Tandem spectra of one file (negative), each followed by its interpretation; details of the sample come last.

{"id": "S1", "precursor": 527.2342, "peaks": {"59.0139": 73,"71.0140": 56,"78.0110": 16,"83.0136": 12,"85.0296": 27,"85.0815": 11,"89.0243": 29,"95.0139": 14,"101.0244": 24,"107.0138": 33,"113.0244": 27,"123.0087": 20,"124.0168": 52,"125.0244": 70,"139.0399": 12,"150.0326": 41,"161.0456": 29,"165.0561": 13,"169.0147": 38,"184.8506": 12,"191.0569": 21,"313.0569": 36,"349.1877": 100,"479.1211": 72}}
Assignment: Tentative composition C22H39O14-. Estimated probability 0.79. Elutes at 4.3 min. CE 60.
Peaks:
- 59.0139: C2H3O2-
- 71.0140: C3H3O2-
- 83.0136: C4H3O2-
- 85.0296: C4H5O2-
- 89.0243: C3H5O3-
- 95.0139: C5H3O2-
- 101.0244: C4H5O3-
- 113.0244: C5H5O3-
- 124.0168: C6H4O3-•
- 125.0244: C6H5O3-
- 139.0399: C7H7O3-
- 150.0326: C8H6O3-•
- 161.0456: C6H9O5-
- 165.0561: C9H9O3-
- 169.0147: C7H5O5-
- 191.0569: C7H11O6-
- 349.1877: C16H29O8- (loss of C6H10O6)

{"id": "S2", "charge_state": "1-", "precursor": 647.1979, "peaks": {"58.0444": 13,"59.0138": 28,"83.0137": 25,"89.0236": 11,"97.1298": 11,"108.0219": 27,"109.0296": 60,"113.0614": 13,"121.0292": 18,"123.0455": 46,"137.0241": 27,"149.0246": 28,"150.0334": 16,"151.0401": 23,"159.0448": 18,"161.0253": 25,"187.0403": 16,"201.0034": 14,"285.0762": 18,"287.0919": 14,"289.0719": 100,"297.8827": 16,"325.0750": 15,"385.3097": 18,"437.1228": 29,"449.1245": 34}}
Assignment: Tentative composition C31H35O15-. Estimated probability 0.59. Elutes at 4.3 min. CE 60.
Peaks:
- 59.0138: C2H3O2-
- 83.0137: C4H3O2-
- 89.0236: C3H5O3-
- 108.0219: C6H4O2-•
- 109.0296: C6H5O2-
- 113.0614: C6H9O2-
- 121.0292: C7H5O2-
- 123.0455: C7H7O2-
- 137.0241: C7H5O3-
- 149.0246: C8H5O3-
- 151.0401: C8H7O3-
- 159.0448: C10H7O2-
- 161.0253: C9H5O3-
- 187.0403: C11H7O3-
- 201.0034: C7H5O7-
- 285.0762: C16H13O5-
- 287.0919: C16H15O5-
- 289.0719: C15H13O6-
- 449.1245: C25H21O8- (loss of C6H14O7)

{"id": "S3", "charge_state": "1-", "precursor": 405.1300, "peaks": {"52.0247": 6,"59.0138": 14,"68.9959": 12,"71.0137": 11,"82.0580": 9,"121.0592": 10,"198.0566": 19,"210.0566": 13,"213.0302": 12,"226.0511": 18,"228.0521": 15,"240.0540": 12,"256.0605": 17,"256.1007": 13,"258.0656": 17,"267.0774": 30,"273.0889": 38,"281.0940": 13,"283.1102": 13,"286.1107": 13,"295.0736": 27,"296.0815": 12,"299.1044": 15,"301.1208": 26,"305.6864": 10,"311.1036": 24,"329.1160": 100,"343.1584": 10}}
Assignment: Neutral losses: C5H8O4 to 273.0889. Low-mass fragments fit 71.0137 C3H3O2-, 59.0138 C2H3O2-. Elutes at 5.0 min. CE 60.

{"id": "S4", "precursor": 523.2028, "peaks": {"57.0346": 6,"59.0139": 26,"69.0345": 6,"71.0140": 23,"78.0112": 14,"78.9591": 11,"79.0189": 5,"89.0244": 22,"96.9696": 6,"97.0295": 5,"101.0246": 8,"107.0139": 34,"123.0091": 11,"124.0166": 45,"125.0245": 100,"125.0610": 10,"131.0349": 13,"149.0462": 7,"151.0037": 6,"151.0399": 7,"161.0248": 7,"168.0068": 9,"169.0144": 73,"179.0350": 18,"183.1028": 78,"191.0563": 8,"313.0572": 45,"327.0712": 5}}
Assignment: Tentative composition C22H35O14-. Estimated probability 0.84. The spectrum may be mixed. Elutes at 4.8 min. CE 60.
Peaks:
- 57.0346: C3H5O-
- 59.0139: C2H3O2-
- 69.0345: C4H5O-
- 71.0140: C3H3O2-
- 79.0189: C5H3O-
- 89.0244: C3H5O3-
- 97.0295: C5H5O2-
- 101.0246: C4H5O3-
- 124.0166: C6H4O3-•
- 125.0245: C6H5O3-
- 125.0610: C7H9O2-
- 131.0349: C5H7O4-
- 149.0462: C5H9O5-
- 151.0399: C8H7O3-
- 161.0248: C9H5O3-
- 169.0144: C7H5O5-
- 179.0350: C9H7O4-
- 183.1028: C10H15O3-
- 191.0563: C7H11O6-

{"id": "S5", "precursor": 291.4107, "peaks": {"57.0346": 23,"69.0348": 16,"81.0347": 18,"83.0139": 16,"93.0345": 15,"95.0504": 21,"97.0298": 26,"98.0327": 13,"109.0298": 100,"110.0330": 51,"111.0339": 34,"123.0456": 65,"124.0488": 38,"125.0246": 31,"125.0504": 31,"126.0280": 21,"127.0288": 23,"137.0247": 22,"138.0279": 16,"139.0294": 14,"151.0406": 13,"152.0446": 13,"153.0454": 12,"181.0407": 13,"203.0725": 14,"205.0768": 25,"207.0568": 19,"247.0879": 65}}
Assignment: Low-mass fragments fit 83.0139 C4H3O2-, 81.0347 C5H5O-, 69.0348 C4H5O-, 57.0346 C3H5O-. The spectrum may be mixed. Elutes at 4.0 min. CE 60.

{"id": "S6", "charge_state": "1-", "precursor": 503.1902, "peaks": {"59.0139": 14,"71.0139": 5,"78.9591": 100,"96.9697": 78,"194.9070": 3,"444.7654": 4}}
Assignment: Low-mass fragments fit 59.0139 C2H3O2-. Ranked ion formulas (unconfirmed): C20H36ClO12-, score 0.39. Elutes at 4.7 min. CE 60.

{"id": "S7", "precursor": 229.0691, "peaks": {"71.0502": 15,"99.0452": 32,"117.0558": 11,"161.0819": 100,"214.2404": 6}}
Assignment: Tentative composition C8H14NaO6-. Another ion of the same compound would help confirm this. Estimated probability 0.86. Elutes at 4.6 min. CE 60.
Peaks:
- 71.0502: C4H7O- (loss of C4H7NaO5)
- 99.0452: C5H7O2- (loss of C3H7NaO4)
- 117.0558: C5H9O3- (loss of C3H5NaO3)
- 161.0819: C7H13O4- (loss of CHNaO2)

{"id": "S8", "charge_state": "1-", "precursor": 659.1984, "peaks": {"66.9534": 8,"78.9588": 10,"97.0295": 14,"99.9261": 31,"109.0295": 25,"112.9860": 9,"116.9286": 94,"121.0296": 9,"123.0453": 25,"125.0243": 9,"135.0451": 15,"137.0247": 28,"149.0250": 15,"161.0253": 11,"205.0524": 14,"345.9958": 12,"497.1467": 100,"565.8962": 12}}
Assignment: Tentative composition C32H35O15-. Another ion of the same compound would help confirm this. Estimated probability 0.85. Elutes at 4.9 min. CE 60.
Peaks:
- 97.0295: C5H5O2-
- 109.0295: C6H5O2-
- 121.0296: C7H5O2-
- 123.0453: C7H7O2-
- 125.0243: C6H5O3-
- 135.0451: C8H7O2-
- 137.0247: C7H5O3-
- 149.0250: C8H5O3-
- 161.0253: C9H5O3-
- 497.1467: C26H25O10- (loss of C6H10O5)

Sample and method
Source: Quercus ilex
Instrument: Thermo Q Exactive Orbitrap
Time: day 12
Treatment: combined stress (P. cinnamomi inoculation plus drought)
Method: negative mode
Material: leaf
Run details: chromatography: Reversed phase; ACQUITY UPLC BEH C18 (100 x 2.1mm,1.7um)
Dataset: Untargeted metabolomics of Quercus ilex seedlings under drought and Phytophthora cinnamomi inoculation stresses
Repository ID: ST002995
